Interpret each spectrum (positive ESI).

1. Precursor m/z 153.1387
95.061,12 C5H7N2+ (C4H10 lost)
96.076,6
110.076,4
111.090,1
125.107,7 C7H13N2+ (C2H4 lost)
135.091,4
153.138,100 precursor
The ion is C9H17N2+. A better scan would help confirm this. Retention time: 324 s.

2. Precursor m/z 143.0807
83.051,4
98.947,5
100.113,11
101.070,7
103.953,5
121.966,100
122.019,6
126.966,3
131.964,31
Likely inorganic or metal-containing ion. Retention time: 338 s.

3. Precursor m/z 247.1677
83.060,11 C4H7N2+ (C8H12N4 lost)
107.061,5 C6H7N2+ (C6H12N4 lost)
120.080,3
124.088,100 C6H10N3+ (C6H9N3 lost)
125.090,13
129.070,3
148.085,13
151.074,4
162.911,4
163.130,4
165.113,4 C8H13N4+ (C4H6N2 lost)
166.983,3
175.798,2
188.147,5
189.113,5 C10H13N4+ (C2H6N2 lost)
202.168,3
230.887,3
Best ion formula, uncertain: C12H19N6+. Retention time: 341 s.

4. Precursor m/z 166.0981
83.062,11 C4H7N2+ (C4H5NO lost)
84.079,3
103.054,3
106.042,4
107.058,8
109.074,7
118.065,4
120.084,3
124.088,100 C6H10N3+ (C2H2O lost)
125.083,15
126.072,4
127.040,2
139.119,4
148.088,4 C8H10N3+ (H2O lost)
166.101,9
Ion C8H12N3O+, likely [M+H]+ of C8H11N3O; structure open. Retention time: 342 s.
Structure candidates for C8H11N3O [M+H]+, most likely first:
  N-(2,5-dimethylpyrimidin-4-yl)acetamide, CC(=O)Nc1nc(C)ncc1C (in silico) (0.09)
  CC(=O)Nc1cnc(C)nc1C (in silico) (0.04)
  CC(=O)Nc1nc(C)cnc1C (in silico) (0.04)
  something else (0.83)

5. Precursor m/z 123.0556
78.034,16 C5H4N+ (CH3NO lost)
79.042,2
80.050,77 C5H6N+ (HNCO lost)
81.050,4
83.060,12
96.045,28 C5H6NO+ (HCN lost)
106.029,5 C6H4NO+ (NH3 lost)
107.060,4
108.084,2
108.951,2
123.055,100 precursor
Likely Nicotinamide, NC(=O)c1cccnc1 (C6H6N2O, [M+H]+). Class: Pyridines and derivatives. Retention time: 350 s.
Structure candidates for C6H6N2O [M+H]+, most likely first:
  Nicotinamide, NC(=O)c1cccnc1 (0.89)
  something else (0.11)

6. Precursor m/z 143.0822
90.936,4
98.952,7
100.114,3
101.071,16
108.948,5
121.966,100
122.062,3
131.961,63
Best ion formula, uncertain: C6H11N2O2+. Much of the strong signal is not assigned to this ion. Retention time: 351 s.

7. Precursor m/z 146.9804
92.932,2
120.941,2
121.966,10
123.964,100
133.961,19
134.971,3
Likely inorganic or metal-containing ion. Retention time: 352 s.

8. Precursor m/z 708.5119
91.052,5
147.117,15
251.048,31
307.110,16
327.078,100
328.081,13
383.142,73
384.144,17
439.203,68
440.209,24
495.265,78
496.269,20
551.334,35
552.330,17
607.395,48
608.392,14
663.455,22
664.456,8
Precursor loses C2H7N to 663.455. Small ions: 147.117 C11H15+. Retention time: 355 s.

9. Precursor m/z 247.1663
79.054,3
83.060,14 C4H7N2+ (C8H12N4 lost)
107.062,6 C6H7N2+ (C6H12N4 lost)
124.087,100 C6H10N3+ (C6H9N3 lost)
125.088,9
148.087,15 C8H10N3+ (C4H9N3 lost)
165.116,6
206.143,3
247.169,3 precursor
Best ion formula, uncertain: C12H19N6+. Retention time: 368 s.

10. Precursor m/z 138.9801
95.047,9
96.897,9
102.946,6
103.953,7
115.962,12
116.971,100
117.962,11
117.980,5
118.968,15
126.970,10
Likely inorganic or metal-containing ion. Retention time: 376 s.

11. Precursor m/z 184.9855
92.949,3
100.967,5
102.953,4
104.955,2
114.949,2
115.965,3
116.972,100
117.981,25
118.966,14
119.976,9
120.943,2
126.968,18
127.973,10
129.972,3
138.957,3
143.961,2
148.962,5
Likely inorganic or metal-containing ion. Retention time: 377 s.

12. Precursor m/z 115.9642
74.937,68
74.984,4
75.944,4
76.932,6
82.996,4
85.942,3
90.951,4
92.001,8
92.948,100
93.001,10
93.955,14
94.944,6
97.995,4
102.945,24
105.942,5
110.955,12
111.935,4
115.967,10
Likely inorganic or metal-containing ion. Retention time: 386 s.

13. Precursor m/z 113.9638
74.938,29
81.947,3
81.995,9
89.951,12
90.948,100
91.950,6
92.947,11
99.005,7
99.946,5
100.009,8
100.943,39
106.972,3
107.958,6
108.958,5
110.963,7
Likely inorganic or metal-containing ion. Retention time: 388 s.

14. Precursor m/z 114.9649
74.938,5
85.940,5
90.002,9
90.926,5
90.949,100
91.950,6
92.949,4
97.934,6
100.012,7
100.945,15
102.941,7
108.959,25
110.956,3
Likely inorganic or metal-containing ion. Retention time: 399 s.

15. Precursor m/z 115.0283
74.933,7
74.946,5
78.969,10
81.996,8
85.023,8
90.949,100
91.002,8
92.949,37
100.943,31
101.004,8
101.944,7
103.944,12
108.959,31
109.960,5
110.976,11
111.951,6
Likely inorganic or metal-containing ion. A better scan would help confirm this. Retention time: 406 s.

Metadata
Instrument: maXis
Preparation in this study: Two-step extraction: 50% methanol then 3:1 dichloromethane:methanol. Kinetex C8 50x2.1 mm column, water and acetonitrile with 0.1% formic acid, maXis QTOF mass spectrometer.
Run type: pooled QC
Project: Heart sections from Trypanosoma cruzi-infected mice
